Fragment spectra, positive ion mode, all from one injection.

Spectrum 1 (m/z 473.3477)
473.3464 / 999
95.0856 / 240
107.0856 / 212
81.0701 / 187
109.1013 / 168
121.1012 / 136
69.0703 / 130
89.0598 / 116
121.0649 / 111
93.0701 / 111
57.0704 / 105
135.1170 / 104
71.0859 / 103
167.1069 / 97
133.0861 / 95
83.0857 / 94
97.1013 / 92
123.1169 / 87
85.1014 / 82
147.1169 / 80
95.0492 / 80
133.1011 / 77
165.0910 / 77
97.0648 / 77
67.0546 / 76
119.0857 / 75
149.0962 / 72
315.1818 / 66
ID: Best ion formula, uncertain: C24H50NaO7+. This ion alone may not settle the call. Eluted at 5.5 min.
Assigned peaks: 473.3464 precursor; 167.1069 C10H15O2+; 165.0910 C10H13O2+; 149.0962 C10H13O+; 147.1169 C11H15+; 135.1170 C10H15+; 123.1169 C9H15+; 121.0649 C8H9O+; 119.0857 C9H11+; 109.1013 C8H13+; 107.0856 C8H11+; 97.1013 C7H13+; 97.0648 C6H9O+; 95.0856 C7H11+; 95.0492 C6H7O+; 93.0701 C7H9+; 85.1014 C6H13+; 83.0857 C6H11+; 81.0701 C6H9+; 71.0859 C5H11+; 69.0703 C5H9+; 67.0546 C5H7+; 57.0704 C4H9+

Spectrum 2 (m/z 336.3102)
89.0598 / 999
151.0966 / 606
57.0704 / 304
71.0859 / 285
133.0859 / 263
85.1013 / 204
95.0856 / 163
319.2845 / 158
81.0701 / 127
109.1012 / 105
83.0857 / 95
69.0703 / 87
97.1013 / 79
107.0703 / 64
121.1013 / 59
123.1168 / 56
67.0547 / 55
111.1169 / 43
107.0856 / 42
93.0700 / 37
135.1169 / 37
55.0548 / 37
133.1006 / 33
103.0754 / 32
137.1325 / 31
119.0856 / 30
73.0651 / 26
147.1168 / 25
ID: Likely Triethylene Glycol Monododecyl Ether, CCCCCCCCCCCCOCCOCCOCCO or a close isomer (C18H38O4, [M+NH4]+). Class: Organooxygen compounds. Eluted at 5.5 min.
Assigned peaks: 319.2845 C18H39O4+; 151.0966 C6H15O4+; 123.1168 C9H15+; 111.1169 C8H15+; 109.1012 C8H13+; 107.0856 C8H11+; 107.0703 C4H11O3+; 97.1013 C7H13+; 95.0856 C7H11+; 85.1013 C6H13+; 83.0857 C6H11+; 81.0701 C6H9+; 71.0859 C5H11+; 69.0703 C5H9+; 67.0547 C5H7+; 57.0704 C4H9+
Chance of each structure for C18H38O4 [M+NH4]+: Triethylene Glycol Monododecyl Ether, CCCCCCCCCCCCOCCOCCOCCO (0.77); 2-[2-[2-(10-methylundecoxy)ethoxy]ethoxy]ethanol, CC(C)CCCCCCCCCOCCOCCOCCO (0.03); something else (0.20)

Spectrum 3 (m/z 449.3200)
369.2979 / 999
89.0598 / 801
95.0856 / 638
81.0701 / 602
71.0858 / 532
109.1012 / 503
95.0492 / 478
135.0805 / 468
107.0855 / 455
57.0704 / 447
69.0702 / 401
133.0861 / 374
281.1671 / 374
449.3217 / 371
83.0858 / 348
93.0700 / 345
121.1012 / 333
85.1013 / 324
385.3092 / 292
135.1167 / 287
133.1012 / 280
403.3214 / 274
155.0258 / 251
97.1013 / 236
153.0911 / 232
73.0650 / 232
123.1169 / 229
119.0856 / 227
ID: By mass alone: 135.1167 C10H15+, 123.1169 C9H15+, 119.0856 C9H11+, 109.1012 C8H13+, 107.0855 C8H11+, 97.1013 C7H13+, 95.0856 C7H11+, 93.0700 C7H9+, 89.0598 C4H9O2+, 85.1013 C6H13+, 83.0858 C6H11+, 81.0701 C6H9+, 73.0650 C4H9O+, 71.0858 C5H11+, 69.0702 C5H9+, 57.0704 C4H9+. Often a marker: 89.0598 (polyethylene glycol unit); isomers are possible. No confident formula. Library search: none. Eluted at 5.5 min.

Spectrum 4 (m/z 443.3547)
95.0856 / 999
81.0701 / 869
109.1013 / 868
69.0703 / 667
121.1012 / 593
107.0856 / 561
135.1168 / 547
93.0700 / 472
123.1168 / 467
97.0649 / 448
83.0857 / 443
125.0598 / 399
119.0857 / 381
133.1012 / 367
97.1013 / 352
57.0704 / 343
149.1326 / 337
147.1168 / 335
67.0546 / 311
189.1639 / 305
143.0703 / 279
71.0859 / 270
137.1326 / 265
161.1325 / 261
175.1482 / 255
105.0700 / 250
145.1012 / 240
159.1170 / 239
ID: By mass alone: 161.1325 C12H17+, 159.1170 C12H15+, 149.1326 C11H17+, 147.1168 C11H15+, 145.1012 C11H13+, 137.1326 C10H17+, 135.1168 C10H15+, 123.1168 C9H15+, 119.0857 C9H11+, 109.1013 C8H13+, 107.0856 C8H11+, 105.0700 C8H9+, 97.1013 C7H13+, 95.0856 C7H11+, 93.0700 C7H9+, 83.0857 C6H11+, 81.0701 C6H9+, 71.0859 C5H11+, 69.0703 C5H9+, 67.0546 C5H7+, 57.0704 C4H9+. Tentative formulas, best first: C29H47O3+ 0.41. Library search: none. Eluted at 5.5 min.

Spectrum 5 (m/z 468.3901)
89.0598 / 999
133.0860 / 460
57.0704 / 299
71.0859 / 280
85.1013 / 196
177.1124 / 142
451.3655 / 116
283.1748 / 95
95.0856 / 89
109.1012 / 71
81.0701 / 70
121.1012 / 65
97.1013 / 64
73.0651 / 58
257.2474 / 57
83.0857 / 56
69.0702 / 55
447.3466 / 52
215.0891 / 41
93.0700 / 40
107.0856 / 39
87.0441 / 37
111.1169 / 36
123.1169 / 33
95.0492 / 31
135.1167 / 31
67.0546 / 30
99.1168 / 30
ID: [M+NH4]+ of C24H50O7; a weak lead is Hexaethylene glycol monododecyl ether, CCCCCCCCCCCCOCCOCCOCCOCCOCCOCCO or something close to it. Class: Organooxygen compounds. Eluted at 5.5 min.
Assigned peaks: 451.3655 C24H51O7+; 283.1748 C12H27O7+; 257.2474 C16H33O2+; 109.1012 C8H13+; 97.1013 C7H13+; 95.0856 C7H11+; 93.0700 C7H9+; 85.1013 C6H13+; 83.0857 C6H11+; 81.0701 C6H9+; 73.0651 C4H9O+; 71.0859 C5H11+; 69.0702 C5H9+; 57.0704 C4H9+
Chance of each structure for C24H50O7 [M+NH4]+: Hexaethylene glycol monododecyl ether, CCCCCCCCCCCCOCCOCCOCCOCCOCCOCCO (0.55); something else (0.45)

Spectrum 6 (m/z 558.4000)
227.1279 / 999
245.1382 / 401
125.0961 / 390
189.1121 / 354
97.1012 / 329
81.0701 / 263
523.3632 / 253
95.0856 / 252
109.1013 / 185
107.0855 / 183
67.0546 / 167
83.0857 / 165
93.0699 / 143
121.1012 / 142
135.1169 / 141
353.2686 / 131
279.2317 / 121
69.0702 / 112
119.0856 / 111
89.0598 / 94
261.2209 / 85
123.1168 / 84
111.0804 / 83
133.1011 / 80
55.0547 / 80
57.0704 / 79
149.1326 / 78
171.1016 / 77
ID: Best ion formula, uncertain: C30H56NO8+. Eluted at 5.5 min.
Assigned peaks: 523.3632 C30H51O7+; 353.2686 C21H37O4+; 279.2317 C18H31O2+; 261.2209 C18H29O+; 245.1382 C12H21O5+; 227.1279 C12H19O4+; 189.1121 C9H17O4+; 171.1016 C9H15O3+; 149.1326 C11H17+; 135.1169 C10H15+; 123.1168 C9H15+; 119.0856 C9H11+; 111.0804 C7H11O+; 109.1013 C8H13+; 107.0855 C8H11+; 97.1012 C7H13+; 95.0856 C7H11+; 93.0699 C7H9+; 83.0857 C6H11+; 81.0701 C6H9+; 69.0702 C5H9+; 67.0546 C5H7+; 57.0704 C4H9+; 55.0547 C4H7+

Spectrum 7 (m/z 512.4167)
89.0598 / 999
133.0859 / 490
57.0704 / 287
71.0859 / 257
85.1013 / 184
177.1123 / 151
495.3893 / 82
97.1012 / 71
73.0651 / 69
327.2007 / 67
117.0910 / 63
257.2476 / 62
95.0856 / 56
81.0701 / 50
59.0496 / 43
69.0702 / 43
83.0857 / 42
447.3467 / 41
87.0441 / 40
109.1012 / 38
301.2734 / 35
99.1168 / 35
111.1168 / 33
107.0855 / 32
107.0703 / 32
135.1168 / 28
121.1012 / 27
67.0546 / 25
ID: [M+NH4]+ of C26H54O8; a weak lead is Dodecylheptaglycol, CCCCCCCCCCCCOCCOCCOCCOCCOCCOCCOCCO or something close to it. Class: Organooxygen compounds. Eluted at 5.5 min.
Assigned peaks: 495.3893 C26H55O8+; 327.2007 C14H31O8+; 257.2476 C16H33O2+; 177.1123 C8H17O4+; 117.0910 C6H13O2+; 97.1012 C7H13+; 95.0856 C7H11+; 89.0598 C4H9O2+; 85.1013 C6H13+; 83.0857 C6H11+; 81.0701 C6H9+; 73.0651 C4H9O+; 71.0859 C5H11+; 69.0702 C5H9+; 59.0496 C3H7O+; 57.0704 C4H9+
Chance of each structure for C26H54O8 [M+NH4]+: Dodecylheptaglycol, CCCCCCCCCCCCOCCOCCOCCOCCOCCOCCOCCO (0.52); something else (0.48)

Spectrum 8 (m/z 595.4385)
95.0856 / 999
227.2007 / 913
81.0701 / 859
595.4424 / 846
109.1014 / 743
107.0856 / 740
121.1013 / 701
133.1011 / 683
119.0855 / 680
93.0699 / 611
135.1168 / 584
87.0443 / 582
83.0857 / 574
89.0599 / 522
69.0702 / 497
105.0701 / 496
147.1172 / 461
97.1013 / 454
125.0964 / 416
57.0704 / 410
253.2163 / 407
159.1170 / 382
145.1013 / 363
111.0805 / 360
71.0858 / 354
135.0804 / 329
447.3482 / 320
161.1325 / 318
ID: By mass alone: 161.1325 C12H17+, 159.1170 C12H15+, 147.1172 C11H15+, 145.1013 C11H13+, 135.1168 C10H15+, 119.0855 C9H11+, 109.1014 C8H13+, 107.0856 C8H11+, 105.0701 C8H9+, 97.1013 C7H13+, 95.0856 C7H11+, 93.0699 C7H9+, 89.0599 C4H9O2+, 87.0443 C4H7O2+, 83.0857 C6H11+, 81.0701 C6H9+, 71.0858 C5H11+, 69.0702 C5H9+, 57.0704 C4H9+. Often a marker: 89.0599 (polyethylene glycol unit); isomers are possible. Tentative formulas, best first: C31H63O10+ 0.50; C38H59O5+ 0.45. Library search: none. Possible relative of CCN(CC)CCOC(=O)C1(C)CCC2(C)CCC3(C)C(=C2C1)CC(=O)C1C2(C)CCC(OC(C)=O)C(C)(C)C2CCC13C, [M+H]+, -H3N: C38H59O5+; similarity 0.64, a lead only. Eluted at 5.5 min.

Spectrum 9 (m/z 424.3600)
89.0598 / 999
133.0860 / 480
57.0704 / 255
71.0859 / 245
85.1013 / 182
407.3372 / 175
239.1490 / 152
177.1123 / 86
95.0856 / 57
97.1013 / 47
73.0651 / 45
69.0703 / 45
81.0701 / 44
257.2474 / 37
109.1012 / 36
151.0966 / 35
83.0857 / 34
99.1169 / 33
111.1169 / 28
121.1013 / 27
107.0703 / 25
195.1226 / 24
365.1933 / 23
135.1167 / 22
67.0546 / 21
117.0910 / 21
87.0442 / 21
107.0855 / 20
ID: [M+NH4]+ of C22H46O6; a weak lead is Laureth-5, CCCCCCCCCCCCOCCOCCOCCOCCOCCO or something close to it. Class: Organooxygen compounds. Eluted at 5.5 min.
Assigned peaks: 407.3372 C22H47O6+; 239.1490 C10H23O6+; 97.1013 C7H13+; 95.0856 C7H11+; 85.1013 C6H13+; 81.0701 C6H9+; 73.0651 C4H9O+; 71.0859 C5H11+; 69.0703 C5H9+; 57.0704 C4H9+
Chance of each structure for C22H46O6 [M+NH4]+: Laureth-5, CCCCCCCCCCCCOCCOCCOCCOCCOCCO (0.69); CCCCCC(C)CCCCCOCCOCCOCCOCCOCCO (0.07); CCCCCCCCC(C)CCOCCOCCOCCOCCOCCO (0.06); CCCCCCC(C)CCCCOCCOCCOCCOCCOCCO (0.03); something else (0.15)

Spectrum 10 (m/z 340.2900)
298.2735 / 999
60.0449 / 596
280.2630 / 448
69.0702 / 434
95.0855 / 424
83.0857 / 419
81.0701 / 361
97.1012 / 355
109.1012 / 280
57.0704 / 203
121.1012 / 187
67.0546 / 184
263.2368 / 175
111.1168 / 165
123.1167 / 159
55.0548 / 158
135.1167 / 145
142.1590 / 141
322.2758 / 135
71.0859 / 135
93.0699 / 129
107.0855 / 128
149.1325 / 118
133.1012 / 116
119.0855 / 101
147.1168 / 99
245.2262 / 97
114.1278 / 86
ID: By mass alone: 135.1167 C10H15+, 123.1167 C9H15+, 119.0855 C9H11+, 114.1278 C7H16N+, 111.1168 C8H15+, 109.1012 C8H13+, 107.0855 C8H11+, 97.1012 C7H13+, 95.0855 C7H11+, 93.0699 C7H9+, 83.0857 C6H11+, 81.0701 C6H9+, 71.0859 C5H11+, 69.0702 C5H9+, 67.0546 C5H7+, 60.0449 C2H6NO+, 57.0704 C4H9+, 55.0548 C4H7+. No confident formula. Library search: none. Eluted at 5.5 min.

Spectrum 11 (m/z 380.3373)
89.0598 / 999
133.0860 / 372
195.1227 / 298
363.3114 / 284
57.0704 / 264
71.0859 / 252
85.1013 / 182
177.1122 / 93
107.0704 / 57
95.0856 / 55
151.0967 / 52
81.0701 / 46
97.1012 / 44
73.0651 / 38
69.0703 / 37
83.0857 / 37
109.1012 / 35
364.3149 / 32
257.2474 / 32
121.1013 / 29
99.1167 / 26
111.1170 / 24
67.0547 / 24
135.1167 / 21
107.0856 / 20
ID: Likely 3,6,9,12-Tetraoxatetracosan-1-ol, CCCCCCCCCCCCOCCOCCOCCOCCO or a close isomer (C20H42O5, [M+NH4]+). Class: Organooxygen compounds. Eluted at 5.5 min.
Assigned peaks: 363.3114 C20H43O5+; 195.1227 C8H19O5+; 151.0967 C6H15O4+; 107.0704 C4H11O3+; 97.1012 C7H13+; 95.0856 C7H11+; 85.1013 C6H13+; 81.0701 C6H9+; 71.0859 C5H11+; 57.0704 C4H9+
Chance of each structure for C20H42O5 [M+NH4]+: 3,6,9,12-Tetraoxatetracosan-1-ol, CCCCCCCCCCCCOCCOCCOCCOCCO (0.79); 2-[2-[2-[2-(3-methylundecoxy)ethoxy]ethoxy]ethoxy]ethanol, CCCCCCCCC(C)CCOCCOCCOCCOCCO (0.06); something else (0.15)

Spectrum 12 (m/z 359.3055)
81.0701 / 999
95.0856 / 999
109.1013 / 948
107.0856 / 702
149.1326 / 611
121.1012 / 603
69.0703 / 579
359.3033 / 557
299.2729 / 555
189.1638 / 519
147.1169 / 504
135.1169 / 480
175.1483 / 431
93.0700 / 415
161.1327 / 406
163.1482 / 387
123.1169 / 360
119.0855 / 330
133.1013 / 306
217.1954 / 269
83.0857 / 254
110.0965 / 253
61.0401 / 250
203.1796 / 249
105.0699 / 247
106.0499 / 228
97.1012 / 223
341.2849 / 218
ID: Tentative formulas, best first: C23H39N2O+ 0.63. The first would be C23H38N2O as [M+H]+. Assuming C23H39N2O+: peaks explained: 299.2729 C22H35+, 217.1954 C16H25+, 203.1796 C15H23+, 189.1638 C14H21+, 175.1483 C13H19+, 163.1482 C12H19+, 161.1327 C12H17+, 149.1326 C11H17+, 147.1169 C11H15+, 135.1169 C10H15+, 123.1169 C9H15+, 119.0855 C9H11+, 110.0965 C7H12N+, 109.1013 C8H13+, 107.0856 C8H11+, 105.0699 C8H9+, 97.1012 C7H13+, 95.0856 C7H11+, 93.0700 C7H9+, 83.0857 C6H11+, 81.0701 C6H9+, 69.0703 C5H9+. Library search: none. Eluted at 5.5 min.

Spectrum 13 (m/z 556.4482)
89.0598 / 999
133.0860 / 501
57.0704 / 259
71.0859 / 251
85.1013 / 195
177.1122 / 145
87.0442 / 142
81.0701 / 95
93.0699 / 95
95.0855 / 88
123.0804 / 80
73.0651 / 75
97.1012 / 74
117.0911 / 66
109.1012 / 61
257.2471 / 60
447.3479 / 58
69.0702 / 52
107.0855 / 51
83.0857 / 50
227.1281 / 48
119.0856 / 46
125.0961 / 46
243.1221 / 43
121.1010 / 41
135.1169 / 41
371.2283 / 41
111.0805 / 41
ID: By mass alone: 109.1012 C8H13+, 107.0855 C8H11+, 97.1012 C7H13+, 95.0855 C7H11+, 93.0699 C7H9+, 89.0598 C4H9O2+, 87.0442 C4H7O2+, 85.1013 C6H13+, 81.0701 C6H9+, 73.0651 C4H9O+, 71.0859 C5H11+, 69.0702 C5H9+, 57.0704 C4H9+. Often a marker: 89.0598 (polyethylene glycol unit); isomers are possible. No confident formula. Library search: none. Eluted at 5.5 min.

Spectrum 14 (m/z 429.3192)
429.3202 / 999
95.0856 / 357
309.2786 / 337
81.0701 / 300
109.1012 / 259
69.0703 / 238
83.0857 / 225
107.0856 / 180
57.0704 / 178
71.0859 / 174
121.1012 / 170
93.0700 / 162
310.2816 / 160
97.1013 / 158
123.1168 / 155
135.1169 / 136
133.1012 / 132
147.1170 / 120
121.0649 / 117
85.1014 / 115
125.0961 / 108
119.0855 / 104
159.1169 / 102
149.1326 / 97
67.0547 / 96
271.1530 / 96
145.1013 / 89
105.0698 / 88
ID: By mass alone: 159.1169 C12H15+, 149.1326 C11H17+, 147.1170 C11H15+, 145.1013 C11H13+, 135.1169 C10H15+, 123.1168 C9H15+, 119.0855 C9H11+, 109.1012 C8H13+, 107.0856 C8H11+, 105.0698 C8H9+, 97.1013 C7H13+, 95.0856 C7H11+, 93.0700 C7H9+, 85.1014 C6H13+, 83.0857 C6H11+, 81.0701 C6H9+, 71.0859 C5H11+, 69.0703 C5H9+, 67.0547 C5H7+, 57.0704 C4H9+. Tentative formulas, best first: C24H45O6+ 0.47. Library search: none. Eluted at 5.5 min.

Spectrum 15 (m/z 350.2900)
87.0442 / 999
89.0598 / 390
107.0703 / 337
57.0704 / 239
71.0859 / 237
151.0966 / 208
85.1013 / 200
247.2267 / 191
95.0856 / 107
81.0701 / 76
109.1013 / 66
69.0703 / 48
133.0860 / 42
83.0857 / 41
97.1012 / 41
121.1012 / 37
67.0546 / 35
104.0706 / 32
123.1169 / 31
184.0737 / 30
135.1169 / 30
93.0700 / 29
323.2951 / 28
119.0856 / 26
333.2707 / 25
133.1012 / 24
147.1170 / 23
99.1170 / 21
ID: Likely formula C18H36O5 ([M+NH4]+, ion C18H40NO5+). Eluted at 5.5 min.
Assigned peaks: 247.2267 C14H31O3+; 151.0966 C6H15O4+; 109.1013 C8H13+; 107.0703 C4H11O3+; 97.1012 C7H13+; 95.0856 C7H11+; 87.0442 C4H7O2+; 85.1013 C6H13+; 83.0857 C6H11+; 81.0701 C6H9+; 71.0859 C5H11+; 69.0703 C5H9+; 57.0704 C4H9+
Chance of each structure for C18H36O5 [M+NH4]+: 4-[2-(2-decoxyethoxy)ethoxy]butanoic acid, CCCCCCCCCCOCCOCCOCCCC(=O)O (0.20); something else (0.80)

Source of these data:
Species: Homo sapiens
Mass spectrometer: Q Exactive
Preparation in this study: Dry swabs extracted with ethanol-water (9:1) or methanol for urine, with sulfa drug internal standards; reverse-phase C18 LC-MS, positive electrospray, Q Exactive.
Method: C18 positive ESI, Q Exactive
Material: arm skin
Extract: ethanol-water (9:1)
Clinical group: healthy
Project: Amerindians UrbanizationGradient
